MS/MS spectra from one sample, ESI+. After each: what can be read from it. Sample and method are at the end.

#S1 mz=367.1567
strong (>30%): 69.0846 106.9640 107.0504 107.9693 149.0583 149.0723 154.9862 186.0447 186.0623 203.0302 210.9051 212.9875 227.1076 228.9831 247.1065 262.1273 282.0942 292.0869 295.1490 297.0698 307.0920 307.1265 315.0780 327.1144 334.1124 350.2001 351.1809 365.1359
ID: Best ion formula, uncertain: C20H24NaO5+. Another ion of the same compound would help confirm this. Observed at 9.2 min.

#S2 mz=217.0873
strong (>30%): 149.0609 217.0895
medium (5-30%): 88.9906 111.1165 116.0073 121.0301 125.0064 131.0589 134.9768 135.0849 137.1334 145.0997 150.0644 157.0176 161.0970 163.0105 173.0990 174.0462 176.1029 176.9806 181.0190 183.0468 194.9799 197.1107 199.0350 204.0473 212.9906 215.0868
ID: By mass alone: 111.1165 C8H15+. Observed at 9.2 min.

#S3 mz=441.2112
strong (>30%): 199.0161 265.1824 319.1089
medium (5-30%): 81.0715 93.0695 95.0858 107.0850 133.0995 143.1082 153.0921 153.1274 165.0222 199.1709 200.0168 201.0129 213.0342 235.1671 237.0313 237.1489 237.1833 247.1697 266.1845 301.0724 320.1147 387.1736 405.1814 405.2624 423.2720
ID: By mass alone: 143.1082 C8H15O2+, 95.0858 C7H11+. Observed at 9.2 min.

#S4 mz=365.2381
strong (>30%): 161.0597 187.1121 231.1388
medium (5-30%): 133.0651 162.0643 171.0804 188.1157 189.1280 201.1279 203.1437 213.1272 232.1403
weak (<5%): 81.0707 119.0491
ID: Formula candidates: C21H34ClN2O+, score 0.09. Observed at 9.3 min.

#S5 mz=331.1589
strong (>30%): 255.1023 [C16H15O3+] 299.1277 [C18H19O4+] 331.1541 [C19H23O5+ precursor]
medium (5-30%): 199.0400 [C12H7O3+] 213.0556 [C13H9O3+] 241.0864 [C15H13O3+] 244.1093 256.1062 297.1485 298.1536 300.1306
weak (<5%): 201.0542 [C12H9O3+] 257.1126
ID: Best ion formula, uncertain: C19H23O5+. (p = 0.70). Observed at 9.3 min.

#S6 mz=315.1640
strong (>30%): 315.1595 [C19H23O4+ precursor]
medium (5-30%): 241.0865 [C15H13O3+] 255.1007 [C16H15O3+] 259.0965 [C15H15O4+] 273.1125 [C16H17O4+]
weak (<5%): 223.0752 242.0901 256.1075 260.1010 274.1158 297.1485 [C19H21O3+]
ID: Tentatively C=CC(C)(C)c1cc2cc3c(cc2oc1=O)OC(C(C)(C)O)C3 (C19H22O4, [M+H]+). (p = 0.56). Observed at 9.3 min.
Possible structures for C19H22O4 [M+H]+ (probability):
- C=CC(C)(C)c1cc2cc3c(cc2oc1=O)OC(C(C)(C)O)C3 (0.56)
- C=CC(C)(C)c1cc2ccc3c(c2oc1=O)CC(C(C)(C)O)O3 (0.05)
- something else (0.39)

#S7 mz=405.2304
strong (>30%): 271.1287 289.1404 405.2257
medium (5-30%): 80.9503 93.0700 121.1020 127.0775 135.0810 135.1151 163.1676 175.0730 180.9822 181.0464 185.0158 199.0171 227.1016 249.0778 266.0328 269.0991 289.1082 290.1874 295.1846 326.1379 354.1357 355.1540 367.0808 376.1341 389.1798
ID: Best ion formula, uncertain: C21H34NaO6+. A better scan would help confirm this. Observed at 9.3 min.

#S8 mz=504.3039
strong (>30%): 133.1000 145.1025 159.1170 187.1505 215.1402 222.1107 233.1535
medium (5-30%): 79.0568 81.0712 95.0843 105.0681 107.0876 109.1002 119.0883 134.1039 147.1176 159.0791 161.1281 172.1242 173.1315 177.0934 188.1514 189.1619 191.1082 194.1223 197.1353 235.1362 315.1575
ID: By mass alone: 159.1170 C12H15+, 147.1176 C11H15+, 145.1025 C11H13+, 81.0712 C6H9+. Observed at 9.3 min.

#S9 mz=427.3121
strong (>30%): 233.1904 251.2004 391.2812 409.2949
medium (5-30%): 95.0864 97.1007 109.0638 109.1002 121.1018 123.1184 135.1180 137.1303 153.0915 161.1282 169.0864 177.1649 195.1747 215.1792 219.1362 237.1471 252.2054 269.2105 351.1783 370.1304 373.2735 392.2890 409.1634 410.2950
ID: By mass alone: 135.1180 C10H15+, 121.1018 C9H13+, 97.1007 C7H13+, 95.0864 C7H11+. Observed at 9.4 min.

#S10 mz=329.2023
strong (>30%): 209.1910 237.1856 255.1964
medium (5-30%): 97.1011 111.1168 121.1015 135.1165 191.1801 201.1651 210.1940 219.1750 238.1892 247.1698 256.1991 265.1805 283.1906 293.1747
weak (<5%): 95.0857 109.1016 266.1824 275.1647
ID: By mass alone: 121.1015 C9H13+, 111.1168 C8H15+, 97.1011 C7H13+. Observed at 9.4 min.

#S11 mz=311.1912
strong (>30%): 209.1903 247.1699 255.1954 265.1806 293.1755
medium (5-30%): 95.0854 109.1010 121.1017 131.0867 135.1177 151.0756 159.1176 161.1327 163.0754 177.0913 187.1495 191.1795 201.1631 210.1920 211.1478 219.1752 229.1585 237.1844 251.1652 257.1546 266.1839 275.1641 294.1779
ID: By mass alone: 161.1327 C12H17+, 159.1176 C12H15+, 135.1177 C10H15+, 131.0867 C10H11+, 121.1017 C9H13+, 95.0854 C7H11+. Observed at 9.4 min.

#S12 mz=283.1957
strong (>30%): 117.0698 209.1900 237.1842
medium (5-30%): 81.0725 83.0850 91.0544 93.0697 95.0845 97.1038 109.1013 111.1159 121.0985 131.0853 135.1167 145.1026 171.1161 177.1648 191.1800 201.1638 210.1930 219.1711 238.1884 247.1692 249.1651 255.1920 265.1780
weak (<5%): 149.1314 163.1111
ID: By mass alone: 109.1013 C8H13+, 91.0544 C7H7+, 83.0850 C6H11+. Possible markers: 91.0544 (benzyl or tropylium). Observed at 9.5 min.

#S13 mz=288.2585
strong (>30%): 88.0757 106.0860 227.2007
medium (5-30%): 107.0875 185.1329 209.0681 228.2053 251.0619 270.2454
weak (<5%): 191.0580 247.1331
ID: By mass alone: 88.0757 C4H10NO+. Observed at 9.5 min.

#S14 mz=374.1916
strong (>30%): 130.0679 198.1242 [C9H16N3O2+] 306.1231 [C18H16N3O2+] 307.1263 318.1219 [C19H16N3O2+]
medium (5-30%): 95.0868 [C7H11+] 109.1009 [C8H13+] 120.0449 [C7H6NO+] 137.0776 143.0738 147.0545 [C8H7N2O+] 154.0952 155.1009 195.0709 198.0810 209.0799 254.2467 269.1188 270.1380 273.1171 290.1253 297.0990 313.2028 329.1584 339.1624 341.0769 342.0875 355.0673
ID: Best ion formula, uncertain: C23H24N3O2+. A better scan would help confirm this. (p = 0.60). Observed at 9.5 min.
Possible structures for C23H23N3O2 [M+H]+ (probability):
- Takakiamide, CC(C)=CCn1cc(CC2NC(=O)c3ccccc3NC2=O)c2ccccc21 (0.19)
- Aszonalenin, C=CC(C)(C)C12CC3C(=O)Nc4ccccc4C(=O)N3C1Nc1ccccc12 (0.05)
- something else (0.76)

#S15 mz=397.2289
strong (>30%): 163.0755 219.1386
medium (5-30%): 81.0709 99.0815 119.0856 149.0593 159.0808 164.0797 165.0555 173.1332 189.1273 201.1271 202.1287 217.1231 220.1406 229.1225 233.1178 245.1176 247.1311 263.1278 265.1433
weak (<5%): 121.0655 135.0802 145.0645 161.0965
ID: By mass alone: 173.1332 C13H17+, 119.0856 C9H11+, 99.0815 C6H11O+, 81.0709 C6H9+. Observed at 9.5 min.

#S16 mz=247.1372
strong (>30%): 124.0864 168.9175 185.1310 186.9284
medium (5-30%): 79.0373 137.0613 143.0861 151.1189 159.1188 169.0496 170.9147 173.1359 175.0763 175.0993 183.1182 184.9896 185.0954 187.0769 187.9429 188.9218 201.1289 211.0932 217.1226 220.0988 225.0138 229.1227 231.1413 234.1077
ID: Precursor loses C2H2O3 to 173.1359. Observed at 9.6 min.

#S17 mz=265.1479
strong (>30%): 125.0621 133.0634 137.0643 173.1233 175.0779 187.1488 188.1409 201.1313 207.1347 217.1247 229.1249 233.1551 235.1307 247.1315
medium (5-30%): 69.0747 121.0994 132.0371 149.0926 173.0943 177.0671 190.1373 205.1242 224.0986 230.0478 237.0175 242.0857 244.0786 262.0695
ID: Precursor loses 2 H2O to 229.1249, CH2O2 + H2O to 201.1313. Observed at 9.6 min.

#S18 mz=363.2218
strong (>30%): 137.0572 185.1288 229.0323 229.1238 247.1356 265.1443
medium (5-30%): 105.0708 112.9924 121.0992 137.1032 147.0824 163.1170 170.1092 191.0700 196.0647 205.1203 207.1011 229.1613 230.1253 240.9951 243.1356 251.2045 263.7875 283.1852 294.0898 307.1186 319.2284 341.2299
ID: Best ion formula, uncertain: C21H31O5+. A better scan would help confirm this. Much of the strong signal is not assigned to this ion. Observed at 9.6 min.

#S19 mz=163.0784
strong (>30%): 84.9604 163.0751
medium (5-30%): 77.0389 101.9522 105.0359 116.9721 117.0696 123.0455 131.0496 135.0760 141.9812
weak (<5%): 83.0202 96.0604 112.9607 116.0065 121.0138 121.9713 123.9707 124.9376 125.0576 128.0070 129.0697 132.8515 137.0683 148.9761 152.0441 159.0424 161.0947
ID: By mass alone: 123.0455 C7H7O2+. Observed at 9.6 min.

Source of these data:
Instrument: Maxis II HD Bruker q-TOF
Study design: A spectral library dataset of NIH natural products plate 15 acquired with different MS/MS precursor filtering (isolation) windows from 0.5 to 10 Da. The design tests how window width affects acquisition; blanks are included.
Preparation in this study: Natural product library plate 15 injected at 5 or 10 uL; Bruker Maxis II HD q-TOF, data-dependent MS/MS with varied filtering windows.
Method: filtering window 4 Da
Material: NIH natural products library plate 15
Study: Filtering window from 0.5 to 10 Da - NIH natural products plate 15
